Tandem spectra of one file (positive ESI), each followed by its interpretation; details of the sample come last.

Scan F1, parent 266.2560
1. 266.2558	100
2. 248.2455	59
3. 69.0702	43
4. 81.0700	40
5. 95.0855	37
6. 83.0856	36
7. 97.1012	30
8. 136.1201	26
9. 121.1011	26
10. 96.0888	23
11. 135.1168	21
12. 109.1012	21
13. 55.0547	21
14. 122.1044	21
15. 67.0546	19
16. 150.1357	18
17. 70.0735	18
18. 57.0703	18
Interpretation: The ion is C18H33O+. What was isolated is the M+1 isotope of that ion. Retention 479 s.

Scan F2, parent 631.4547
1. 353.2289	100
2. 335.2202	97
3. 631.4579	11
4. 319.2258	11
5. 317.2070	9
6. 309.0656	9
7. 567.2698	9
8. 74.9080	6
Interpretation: Best ion formula, uncertain: C36H64NaO7+. Retention 444 s.
Peaks:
  319.2258 C20H31O3+
  335.2202 C18H32NaO4+
  353.2289 C18H34NaO5+
  631.4579 C36H64NaO7+ (precursor)

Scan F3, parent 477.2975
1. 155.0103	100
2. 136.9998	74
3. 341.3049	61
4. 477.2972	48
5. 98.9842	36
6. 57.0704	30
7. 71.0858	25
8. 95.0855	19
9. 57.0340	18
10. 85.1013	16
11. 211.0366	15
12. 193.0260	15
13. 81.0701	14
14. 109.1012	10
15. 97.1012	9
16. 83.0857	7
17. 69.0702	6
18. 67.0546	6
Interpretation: Best ion formula, uncertain: C24H46O7P+. Another ion of the same compound would help confirm this. Retention 427 s.
Peaks:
  57.0340 C3H5O+
  57.0704 C4H9+
  67.0546 C5H7+
  69.0702 C5H9+
  71.0858 C5H11+
  81.0701 C6H9+
  83.0857 C6H11+
  85.1013 C6H13+
  95.0855 C7H11+
  97.1012 C7H13+
  98.9842 H4O4P+
  109.1012 C8H13+
  136.9998 C3H6O4P+
  155.0103 C3H8O5P+
  193.0260 C6H10O5P+
  211.0366 C6H12O6P+
  341.3049 C21H41O3+
  477.2972 C24H46O7P+ (precursor)

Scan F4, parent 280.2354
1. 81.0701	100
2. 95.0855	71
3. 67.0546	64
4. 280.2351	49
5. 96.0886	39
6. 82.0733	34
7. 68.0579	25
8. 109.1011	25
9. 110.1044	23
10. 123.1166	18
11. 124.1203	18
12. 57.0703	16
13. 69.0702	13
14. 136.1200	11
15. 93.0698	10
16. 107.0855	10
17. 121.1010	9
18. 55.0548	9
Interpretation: The ion is C18H31O2+. Likely class: Fatty Acyls. What was isolated is the M+1 isotope of that ion. Retention 471 s.

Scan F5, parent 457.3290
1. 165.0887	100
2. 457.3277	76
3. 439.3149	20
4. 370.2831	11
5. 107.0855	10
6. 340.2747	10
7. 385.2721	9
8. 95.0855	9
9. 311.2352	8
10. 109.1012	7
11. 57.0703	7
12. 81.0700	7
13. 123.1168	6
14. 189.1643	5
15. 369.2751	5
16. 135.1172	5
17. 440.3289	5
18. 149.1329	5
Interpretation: Best ion formula, uncertain: C27H46NaO4+. Another ion of the same compound would help confirm this. Retention 435 s.
Peaks:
  57.0703 C4H9+
  81.0700 C6H9+
  95.0855 C7H11+
  107.0855 C8H11+
  109.1012 C8H13+
  123.1168 C9H15+
  135.1172 C10H15+
  149.1329 C11H17+
  165.0887 C8H14NaO2+
  189.1643 C14H21+
  311.2352 C20H32NaO+
  370.2831 C23H39NaO2+•
  385.2721 C23H38NaO3+
  457.3277 C27H46NaO4+ (precursor)

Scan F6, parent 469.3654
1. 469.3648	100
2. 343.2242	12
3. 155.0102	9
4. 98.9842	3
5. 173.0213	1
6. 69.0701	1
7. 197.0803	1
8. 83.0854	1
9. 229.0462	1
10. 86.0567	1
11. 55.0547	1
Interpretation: Formula candidates: C29H50NaO3+, score 0.10. Low-mass fragments fit 83.0854 C6H11+, 69.0701 C5H9+, 55.0547 C4H7+. Retention 465 s.

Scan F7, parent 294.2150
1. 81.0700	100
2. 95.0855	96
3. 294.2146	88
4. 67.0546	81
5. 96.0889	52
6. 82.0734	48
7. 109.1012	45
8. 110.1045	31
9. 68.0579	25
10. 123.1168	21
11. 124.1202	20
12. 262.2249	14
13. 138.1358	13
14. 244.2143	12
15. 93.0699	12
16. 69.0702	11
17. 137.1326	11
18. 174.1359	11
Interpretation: Low-mass fragments fit 137.1326 C10H17+, 123.1168 C9H15+, 109.1012 C8H13+, 95.0855 C7H11+, 93.0699 C7H9+, 81.0700 C6H9+, 69.0702 C5H9+, 67.0546 C5H7+. Retention 425 s.

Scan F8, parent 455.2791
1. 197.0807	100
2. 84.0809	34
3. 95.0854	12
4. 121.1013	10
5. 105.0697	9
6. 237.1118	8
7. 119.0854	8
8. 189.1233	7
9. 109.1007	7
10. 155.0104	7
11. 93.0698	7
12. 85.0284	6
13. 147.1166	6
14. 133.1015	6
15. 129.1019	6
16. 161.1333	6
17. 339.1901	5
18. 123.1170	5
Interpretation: Low-mass fragments fit 147.1166 C11H15+, 133.1015 C10H13+, 129.1019 C6H13N2O+, 119.0854 C9H11+, 109.1007 C8H13+, 105.0697 C8H9+, 95.0854 C7H11+, 93.0698 C7H9+, 85.0284 C4H5O2+, 84.0809 C5H10N+. Retention 466 s.

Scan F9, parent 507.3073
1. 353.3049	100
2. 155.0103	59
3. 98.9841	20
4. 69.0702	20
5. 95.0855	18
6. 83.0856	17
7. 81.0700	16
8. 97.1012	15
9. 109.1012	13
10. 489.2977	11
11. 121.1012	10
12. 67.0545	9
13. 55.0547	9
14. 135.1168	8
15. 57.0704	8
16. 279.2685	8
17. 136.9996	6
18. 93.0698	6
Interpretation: Formula candidates: C25H48O8P+, score 0.74. The first would be C25H47O8P as [M+H]+. If C25H48O8P+: fragments: 489.2977 C25H46O7P+, 353.3049 C22H41O3+, 279.2685 C19H35O+, 155.0103 C3H8O5P+, 136.9996 C3H6O4P+, 135.1168 C10H15+, 109.1012 C8H13+, 98.9841 H4O4P+, 97.1012 C7H13+, 95.0855 C7H11+, 93.0698 C7H9+, 83.0856 C6H11+, 81.0700 C6H9+, 69.0702 C5H9+, 67.0545 C5H7+, 57.0704 C4H9+, 55.0547 C4H7+. Losses from the precursor: H2O to 489.2977. Retention 417 s.

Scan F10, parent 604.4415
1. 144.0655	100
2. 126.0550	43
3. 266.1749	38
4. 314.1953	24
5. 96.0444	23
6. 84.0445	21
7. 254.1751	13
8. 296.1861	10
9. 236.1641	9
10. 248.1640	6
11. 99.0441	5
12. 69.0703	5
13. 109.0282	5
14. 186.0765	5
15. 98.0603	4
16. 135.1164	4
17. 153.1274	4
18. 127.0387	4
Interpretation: Best ion formula, uncertain: C32H62NO9+. Retention 459 s.
Peaks:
  69.0703 C5H9+
  84.0445 C4H6NO+
  96.0444 C5H6NO+
  98.0603 C5H8NO+
  99.0441 C5H7O2+
  109.0282 C6H5O2+
  126.0550 C6H8NO2+
  135.1164 C10H15+
  144.0655 C6H10NO3+
  186.0765 C8H12NO4+
  236.1641 C14H22NO2+
  248.1640 C15H22NO2+
  254.1751 C14H24NO3+
  266.1749 C15H24NO3+
  296.1861 C16H26NO4+
  314.1953 C16H28NO5+

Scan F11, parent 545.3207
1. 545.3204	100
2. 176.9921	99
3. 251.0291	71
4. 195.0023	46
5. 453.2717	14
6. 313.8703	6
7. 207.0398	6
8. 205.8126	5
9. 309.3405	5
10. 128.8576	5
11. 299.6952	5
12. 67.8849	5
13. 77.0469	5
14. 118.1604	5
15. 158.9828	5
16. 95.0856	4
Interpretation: Probably LPG O-20:2, C26H51O8P, as [M+Na]+. Retention 451 s.
Peaks:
  95.0856 C7H11+
  176.9921 C3H7NaO5P+
  195.0023 C3H9NaO6P+
  207.0398 C5H13NaO5P+
  251.0291 C6H13NaO7P+
  545.3204 C26H51NaO8P+ (precursor)

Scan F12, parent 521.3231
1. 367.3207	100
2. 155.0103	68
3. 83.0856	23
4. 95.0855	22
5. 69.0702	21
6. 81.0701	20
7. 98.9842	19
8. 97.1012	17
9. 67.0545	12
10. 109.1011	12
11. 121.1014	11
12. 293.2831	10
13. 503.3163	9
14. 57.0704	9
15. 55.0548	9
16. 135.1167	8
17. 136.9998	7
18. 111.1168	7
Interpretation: Best ion formula, uncertain: C31H46NaO5+. Another ion of the same compound would help confirm this. Retention 434 s.
Peaks:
  55.0548 C4H7+
  57.0704 C4H9+
  67.0545 C5H7+
  69.0702 C5H9+
  81.0701 C6H9+
  83.0856 C6H11+
  95.0855 C7H11+
  97.1012 C7H13+
  109.1011 C8H13+
  111.1168 C8H15+
  135.1167 C10H15+
  293.2831 C20H37O+
  367.3207 C23H43O3+

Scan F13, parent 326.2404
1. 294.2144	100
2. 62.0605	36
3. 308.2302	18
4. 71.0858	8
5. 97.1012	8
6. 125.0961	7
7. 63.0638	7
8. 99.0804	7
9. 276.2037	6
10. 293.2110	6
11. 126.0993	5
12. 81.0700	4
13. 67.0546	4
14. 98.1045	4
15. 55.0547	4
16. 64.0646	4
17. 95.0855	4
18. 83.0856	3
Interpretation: The ion is C19H33O4+. What was isolated is the M+1 isotope of that ion. Retention 421 s.

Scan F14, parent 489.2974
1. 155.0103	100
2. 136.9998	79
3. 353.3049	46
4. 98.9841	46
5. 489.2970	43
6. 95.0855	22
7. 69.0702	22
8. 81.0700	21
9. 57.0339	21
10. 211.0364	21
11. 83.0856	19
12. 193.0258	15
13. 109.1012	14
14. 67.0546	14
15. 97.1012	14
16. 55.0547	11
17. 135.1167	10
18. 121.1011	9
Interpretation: Formula candidates: C25H46O7P+, score 0.51. The first would be C25H45O7P as [M+H]+. If C25H46O7P+: fragment formulas: 353.3049 C22H41O3+, 211.0364 C6H12O6P+, 193.0258 C6H10O5P+, 155.0103 C3H8O5P+, 136.9998 C3H6O4P+, 135.1167 C10H15+, 109.1012 C8H13+, 98.9841 H4O4P+, 97.1012 C7H13+, 95.0855 C7H11+, 83.0856 C6H11+, 81.0700 C6H9+, 69.0702 C5H9+, 67.0546 C5H7+, 57.0339 C3H5O+, 55.0547 C4H7+. Retention 417 s.

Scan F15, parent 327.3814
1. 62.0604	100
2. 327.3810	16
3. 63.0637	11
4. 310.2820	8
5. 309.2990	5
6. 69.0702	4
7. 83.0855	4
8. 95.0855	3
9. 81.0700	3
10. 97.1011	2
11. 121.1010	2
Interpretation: Best ion formula, uncertain: C22H48N+. What was isolated is the M+1 isotope of that ion. Retention 450 s.

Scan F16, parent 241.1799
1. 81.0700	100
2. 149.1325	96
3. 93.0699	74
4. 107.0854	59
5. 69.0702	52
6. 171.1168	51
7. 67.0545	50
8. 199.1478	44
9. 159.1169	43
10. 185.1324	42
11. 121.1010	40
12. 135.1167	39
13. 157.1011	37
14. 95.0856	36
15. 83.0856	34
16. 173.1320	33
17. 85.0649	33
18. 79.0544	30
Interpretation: Tentatively the lipid FA 12:2;O ethyl ester (C14H24O3, [M+H]+). Retention 423 s.
Peaks:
  67.0545 C5H7+
  69.0702 C5H9+
  79.0544 C6H7+
  81.0700 C6H9+
  83.0856 C6H11+
  85.0649 C5H9O+
  93.0699 C7H9+
  95.0856 C7H11+
  107.0854 C8H11+
  135.1167 C10H15+
  149.1325 C11H17+
  157.1011 C12H13+
  159.1169 C12H15+
  171.1168 C13H15+
  173.1320 C13H17+

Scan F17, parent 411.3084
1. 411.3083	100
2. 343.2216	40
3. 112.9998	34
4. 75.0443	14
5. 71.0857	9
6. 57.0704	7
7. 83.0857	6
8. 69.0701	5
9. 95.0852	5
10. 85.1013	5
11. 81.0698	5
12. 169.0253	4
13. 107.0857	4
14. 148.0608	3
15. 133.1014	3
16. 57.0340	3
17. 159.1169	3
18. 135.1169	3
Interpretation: Low-mass fragments fit 159.1169 C12H15+, 148.0608 C5H10NO4+, 135.1169 C10H15+, 133.1014 C10H13+, 107.0857 C8H11+, 95.0852 C7H11+, 85.1013 C6H13+, 83.0857 C6H11+, 81.0698 C6H9+, 75.0443 C3H7O2+, 71.0857 C5H11+, 69.0701 C5H9+, 57.0704 C4H9+. Retention 434 s.

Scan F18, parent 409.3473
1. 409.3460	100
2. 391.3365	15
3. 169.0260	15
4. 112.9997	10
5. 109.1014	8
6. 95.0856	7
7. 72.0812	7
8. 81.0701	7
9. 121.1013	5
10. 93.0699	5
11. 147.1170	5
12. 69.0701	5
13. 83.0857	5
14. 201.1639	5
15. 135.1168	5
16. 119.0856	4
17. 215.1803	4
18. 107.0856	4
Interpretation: Best ion formula, uncertain: C29H45O+. A better scan would help confirm this. Retention 462 s.
Peaks:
  69.0701 C5H9+
  81.0701 C6H9+
  83.0857 C6H11+
  93.0699 C7H9+
  95.0856 C7H11+
  107.0856 C8H11+
  109.1014 C8H13+
  119.0856 C9H11+
  135.1168 C10H15+
  147.1170 C11H15+
  201.1639 C15H21+
  215.1803 C16H23+
  391.3365 C29H43+
  409.3460 C29H45O+ (precursor)

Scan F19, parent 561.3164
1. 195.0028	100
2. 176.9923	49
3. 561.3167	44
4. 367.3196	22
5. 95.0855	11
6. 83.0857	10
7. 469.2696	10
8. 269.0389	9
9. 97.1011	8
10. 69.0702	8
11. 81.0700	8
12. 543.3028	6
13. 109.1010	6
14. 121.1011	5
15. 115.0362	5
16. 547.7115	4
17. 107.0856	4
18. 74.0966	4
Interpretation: Likely formula C26H51O9P ([M+Na]+, ion C26H51NaO9P+). Likely class: Glycerophospholipids. Retention 437 s.
Peaks:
  69.0702 C5H9+
  81.0700 C6H9+
  83.0857 C6H11+
  95.0855 C7H11+
  97.1011 C7H13+
  107.0856 C8H11+
  109.1010 C8H13+
  115.0362 C3H8NaO3+
  176.9923 C3H7NaO5P+
  195.0028 C3H9NaO6P+
  367.3196 C23H43O3+
  469.2696 C23H43NaO6P+
  561.3167 C26H51NaO9P+ (precursor)

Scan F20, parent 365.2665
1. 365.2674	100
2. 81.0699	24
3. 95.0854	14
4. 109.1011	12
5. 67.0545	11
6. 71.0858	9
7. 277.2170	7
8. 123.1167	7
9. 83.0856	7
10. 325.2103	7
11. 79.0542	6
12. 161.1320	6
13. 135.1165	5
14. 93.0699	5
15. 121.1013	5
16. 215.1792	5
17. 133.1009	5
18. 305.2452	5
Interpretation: Likely formula C20H38O4 ([M+Na]+, ion C20H38NaO4+). Likely class: Fatty Acyls. Retention 475 s.
Candidates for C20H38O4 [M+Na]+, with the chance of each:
  7% 12-acetyloxyoctadecanoic acid, CCCCCCC(CCCCCCCCCCC(=O)O)OC(C)=O
  7% 9-acetyloxyoctadecanoic acid, CCCCCCCCCC(CCCCCCCC(=O)O)OC(C)=O
  5% 8-acetyloxyoctadecanoic acid, CCCCCCCCCCC(CCCCCCC(=O)O)OC(C)=O
  5% 10-acetyloxyoctadecanoic acid, CCCCCCCCC(CCCCCCCCC(=O)O)OC(C)=O
  76% other
Peaks:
  67.0545 C5H7+
  71.0858 C5H11+
  79.0542 C6H7+
  81.0699 C6H9+
  83.0856 C6H11+
  93.0699 C7H9+
  95.0854 C7H11+
  109.1011 C8H13+
  123.1167 C9H15+
  133.1009 C10H13+
  135.1165 C10H15+
  161.1320 C12H17+
  277.2170 C18H29O2+
  305.2452 C18H34NaO2+
  365.2674 C20H38NaO4+ (precursor)

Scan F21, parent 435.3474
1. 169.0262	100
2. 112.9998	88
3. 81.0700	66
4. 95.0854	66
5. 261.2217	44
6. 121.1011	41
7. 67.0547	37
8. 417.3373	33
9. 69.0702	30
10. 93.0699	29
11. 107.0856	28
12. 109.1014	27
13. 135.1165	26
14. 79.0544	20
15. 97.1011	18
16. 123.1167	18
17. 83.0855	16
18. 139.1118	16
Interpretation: The ion is C27H47O4+. Retention 464 s.
Peaks:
  67.0547 C5H7+
  69.0702 C5H9+
  79.0544 C6H7+
  81.0700 C6H9+
  83.0855 C6H11+
  93.0699 C7H9+
  95.0854 C7H11+
  97.1011 C7H13+
  107.0856 C8H11+
  109.1014 C8H13+
  123.1167 C9H15+
  135.1165 C10H15+
  139.1118 C9H15O+
  261.2217 C18H29O+
  417.3373 C27H45O3+

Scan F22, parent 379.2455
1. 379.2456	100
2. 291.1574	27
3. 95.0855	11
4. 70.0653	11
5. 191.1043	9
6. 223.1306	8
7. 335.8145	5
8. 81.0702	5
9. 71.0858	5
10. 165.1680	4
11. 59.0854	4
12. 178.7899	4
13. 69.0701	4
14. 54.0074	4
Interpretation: Low-mass fragments fit 95.0855 C7H11+, 81.0702 C6H9+, 71.0858 C5H11+, 70.0653 C4H8N+, 69.0701 C5H9+, 59.0854 C4H11+. Retention 424 s.

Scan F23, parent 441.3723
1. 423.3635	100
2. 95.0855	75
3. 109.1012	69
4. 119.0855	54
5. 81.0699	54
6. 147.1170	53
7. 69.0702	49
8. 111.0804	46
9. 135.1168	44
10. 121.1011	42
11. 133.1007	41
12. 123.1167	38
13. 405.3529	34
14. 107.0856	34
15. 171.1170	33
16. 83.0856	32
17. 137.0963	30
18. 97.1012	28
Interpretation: Likely formula C30H48O2 ([M+H]+, ion C30H49O2+). Likely class: Steroids and steroid derivatives. Retention 452 s.
Peaks:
  69.0702 C5H9+
  81.0699 C6H9+
  83.0856 C6H11+
  95.0855 C7H11+
  97.1012 C7H13+
  107.0856 C8H11+
  109.1012 C8H13+
  111.0804 C7H11O+
  119.0855 C9H11+
  123.1167 C9H15+
  133.1007 C10H13+
  135.1168 C10H15+
  137.0963 C9H13O+
  147.1170 C11H15+
  171.1170 C13H15+

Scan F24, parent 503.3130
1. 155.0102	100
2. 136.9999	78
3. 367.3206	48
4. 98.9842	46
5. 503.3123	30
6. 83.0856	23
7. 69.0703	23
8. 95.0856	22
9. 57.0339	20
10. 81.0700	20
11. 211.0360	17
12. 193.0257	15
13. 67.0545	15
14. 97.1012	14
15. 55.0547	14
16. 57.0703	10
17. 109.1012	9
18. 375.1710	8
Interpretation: Best ion formula, uncertain: C31H44NaO4+. Another ion of the same compound would help confirm this. Retention 437 s.
Peaks:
  55.0547 C4H7+
  57.0339 C3H5O+
  57.0703 C4H9+
  67.0545 C5H7+
  69.0703 C5H9+
  81.0700 C6H9+
  83.0856 C6H11+
  95.0856 C7H11+
  97.1012 C7H13+
  109.1012 C8H13+
  193.0257 C11H6NaO2+
  211.0360 C11H8NaO3+
  503.3123 C31H44NaO4+ (precursor)

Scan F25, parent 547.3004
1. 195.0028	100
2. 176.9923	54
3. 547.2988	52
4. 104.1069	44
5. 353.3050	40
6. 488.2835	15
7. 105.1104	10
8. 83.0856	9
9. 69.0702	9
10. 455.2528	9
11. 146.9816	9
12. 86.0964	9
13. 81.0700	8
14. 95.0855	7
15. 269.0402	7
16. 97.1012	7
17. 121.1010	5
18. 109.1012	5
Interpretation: Tentatively the lipid LPG 19:1 (C25H49O9P, [M+Na]+). Retention 418 s.
Peaks:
  69.0702 C5H9+
  81.0700 C6H9+
  83.0856 C6H11+
  95.0855 C7H11+
  97.1012 C7H13+
  109.1012 C8H13+
  146.9816 C2H5NaO4P+
  176.9923 C3H7NaO5P+
  195.0028 C3H9NaO6P+
  269.0402 C6H15NaO8P+
  353.3050 C22H41O3+
  455.2528 C22H41NaO6P+
  547.2988 C25H49NaO9P+ (precursor)

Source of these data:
Source given for the study: environmental samples
Instrument: Q Exactive
Study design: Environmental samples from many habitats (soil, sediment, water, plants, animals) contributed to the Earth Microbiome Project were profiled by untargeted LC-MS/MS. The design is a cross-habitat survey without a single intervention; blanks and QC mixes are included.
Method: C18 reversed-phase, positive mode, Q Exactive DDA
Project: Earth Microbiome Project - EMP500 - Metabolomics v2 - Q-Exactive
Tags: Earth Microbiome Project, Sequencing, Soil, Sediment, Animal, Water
